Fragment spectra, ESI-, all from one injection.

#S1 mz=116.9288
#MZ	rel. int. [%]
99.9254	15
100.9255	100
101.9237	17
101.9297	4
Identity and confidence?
Reads as inorganic or metal-containing ion. (p = 0.80). RT 11.6 min. Collision energy 35.

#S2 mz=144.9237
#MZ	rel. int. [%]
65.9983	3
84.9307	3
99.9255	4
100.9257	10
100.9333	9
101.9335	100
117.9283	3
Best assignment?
Reads as inorganic or metal-containing ion. (p = 0.80). RT 11.7 min. Collision energy 35.

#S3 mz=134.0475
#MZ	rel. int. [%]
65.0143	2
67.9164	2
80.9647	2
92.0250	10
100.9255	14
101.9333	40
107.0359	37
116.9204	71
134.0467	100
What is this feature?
Composition C5H4N5-; not identified further. RT 11.7 min. Collision energy 35.

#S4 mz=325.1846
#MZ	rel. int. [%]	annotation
92.9954	1
128.9962	1
154.9923	1
170.0034	1
170.9866	1
176.9964	1
183.0115	26	C8H7O3S-
184.0194	1
192.9891	1
197.0272	1
198.0349	2
216.9893	1
220.9838	1
244.9839	1
256.9832	1
264.9891	1
284.9781	1
284.9957	1
304.9828	2
305.0029	1
325.1833	100	C18H29O3S- precursor
Identity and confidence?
Ion C18H29O3S-, likely [M-H]- of C18H30O3S; structure open. Likely class: Benzene and substituted derivatives. This scan alone may not settle the call. (p = 0.85). RT 11.7 min. Collision energy 35.

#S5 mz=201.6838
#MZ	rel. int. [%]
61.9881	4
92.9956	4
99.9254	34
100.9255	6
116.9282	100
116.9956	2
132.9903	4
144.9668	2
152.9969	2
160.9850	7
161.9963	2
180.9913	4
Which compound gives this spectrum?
Reads as inorganic or metal-containing ion. (p = 0.80) The spectrum may be mixed. RT 11.6 min. Collision energy 35.

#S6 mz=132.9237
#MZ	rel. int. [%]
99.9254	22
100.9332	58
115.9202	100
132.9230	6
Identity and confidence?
Reads as inorganic or metal-containing ion. (p = 0.80). RT 11.7 min. Collision energy 35.

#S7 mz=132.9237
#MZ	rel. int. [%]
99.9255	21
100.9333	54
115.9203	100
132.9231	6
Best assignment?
Reads as inorganic or metal-containing ion. (p = 0.80). RT 11.6 min. Collision energy 35.

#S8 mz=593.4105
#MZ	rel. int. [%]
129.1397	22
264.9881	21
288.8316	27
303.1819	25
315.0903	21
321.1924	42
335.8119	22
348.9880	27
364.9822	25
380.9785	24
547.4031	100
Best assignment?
Precursor loses CH2O2 to 547.4031. RT 11.7 min. Collision energy 35.

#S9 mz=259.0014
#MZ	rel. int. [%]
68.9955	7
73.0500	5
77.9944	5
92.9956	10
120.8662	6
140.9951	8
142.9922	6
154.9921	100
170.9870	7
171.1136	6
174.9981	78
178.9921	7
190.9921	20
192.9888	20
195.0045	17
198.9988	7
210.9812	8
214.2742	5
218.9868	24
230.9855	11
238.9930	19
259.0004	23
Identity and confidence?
Precursor loses HF to 238.9930. RT 11.6 min. Collision energy 35.

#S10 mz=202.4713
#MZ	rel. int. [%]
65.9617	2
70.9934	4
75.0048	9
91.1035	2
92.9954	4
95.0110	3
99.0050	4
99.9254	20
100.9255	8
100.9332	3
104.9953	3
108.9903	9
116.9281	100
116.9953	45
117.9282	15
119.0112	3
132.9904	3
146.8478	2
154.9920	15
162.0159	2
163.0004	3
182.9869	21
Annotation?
Reads as multiply charged ion. This ion alone may not settle the call. (p = 0.90). RT 11.7 min. Collision energy 35.

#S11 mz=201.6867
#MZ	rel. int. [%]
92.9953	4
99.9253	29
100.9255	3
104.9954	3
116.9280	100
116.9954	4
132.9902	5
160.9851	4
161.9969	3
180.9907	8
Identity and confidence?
Reads as inorganic or metal-containing ion. (p = 0.80) The spectrum may be mixed. RT 11.7 min. Collision energy 35.

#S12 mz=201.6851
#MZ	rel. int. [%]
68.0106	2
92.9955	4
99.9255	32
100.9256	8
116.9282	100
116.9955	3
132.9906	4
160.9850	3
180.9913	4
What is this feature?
Reads as inorganic or metal-containing ion. (p = 0.80) The spectrum may be mixed. RT 11.6 min. Collision energy 35.

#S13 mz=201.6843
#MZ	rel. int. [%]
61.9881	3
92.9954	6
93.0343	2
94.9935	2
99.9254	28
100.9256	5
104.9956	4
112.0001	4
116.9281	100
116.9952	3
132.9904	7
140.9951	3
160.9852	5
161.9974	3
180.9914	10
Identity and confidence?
Reads as inorganic or metal-containing ion. (p = 0.80) The spectrum may be mixed. RT 11.7 min. Collision energy 35.

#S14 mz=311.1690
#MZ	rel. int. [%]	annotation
68.9955	2
108.9906	1
112.9853	1
130.9921	2
154.9922	2
178.9921	2
183.0117	36	C8H7O3S-
184.0195	6	C8H8O3S-•
194.9874	2
197.0273	2	C9H9O3S-
202.9920	3
204.9894	2
222.9818	2
226.9941	1
242.9875	2
250.9930	4
266.9878	1
270.9822	3
270.9988	2
290.9872	5
291.0043	2
311.1680	100	C17H27O3S- precursor
Annotation?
Ion C17H27O3S-, likely [M-H]- of C17H28O3S; structure open. Likely class: Benzene and substituted derivatives. This scan alone may not settle the call. (p = 0.93). RT 11.7 min. Collision energy 35.
Chance of each structure for C17H28O3S [M-H]-: 4-undecan-6-ylbenzenesulfonic acid, CCCCCC(CCCCC)c1ccc(S(=O)(=O)O)cc1, p=6%; 4-undecan-3-ylbenzenesulfonic acid, CCCCCCCCC(CC)c1ccc(S(=O)(=O)O)cc1, p=3%; C11-LAS, CCCCCCC(CCCC)c1ccc(S(=O)(=O)O)cc1, p=3%; not listed, p=88%

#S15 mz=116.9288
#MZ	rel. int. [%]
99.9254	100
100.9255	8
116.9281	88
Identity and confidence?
Reads as inorganic or metal-containing ion. This scan alone may not settle the call. (p = 0.78). RT 11.7 min. Collision energy 35.

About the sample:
Species: Homo sapiens
MS platform: Thermo Orbitrap Fusion Lumos Tribrid
Clinical group: leukemia
Material: pre-infusion CD19 CAR-T cells
Method: reversed-phase negative mode
Sample: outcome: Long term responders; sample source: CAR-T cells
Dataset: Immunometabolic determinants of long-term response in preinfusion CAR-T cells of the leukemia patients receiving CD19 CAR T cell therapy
